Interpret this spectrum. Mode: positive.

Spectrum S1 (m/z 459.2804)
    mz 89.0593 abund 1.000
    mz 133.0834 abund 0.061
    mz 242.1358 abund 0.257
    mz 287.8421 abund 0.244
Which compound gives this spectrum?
[M+H]+ of C20H42O11, probably decaethylene glycol, OCCOCCOCCOCCOCCOCCOCCOCCOCCOCCO. Likely class: Organooxygen compounds. Eluted at 675 s.
Fragment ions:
89.0593 = C4H9O2+ (piece *CCOCCO)
133.0834 = C6H13O3+ (piece *CCOCCOCCO)
Ranked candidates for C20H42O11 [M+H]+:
decaethylene glycol, OCCOCCOCCOCCOCCOCCOCCOCCOCCOCCO, p=0.89
other, p=0.11

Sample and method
Organism: Streptomyces sp.
Acquired on: 6530A Q-TOF LC/MS
Latitude and longitude as deposited: 18.06 N, 89.48 W
Strain: KL118A
Title: Mexican Actinobacterial Isolates
Keywords: Streptomyces, Nocardia, Natural products
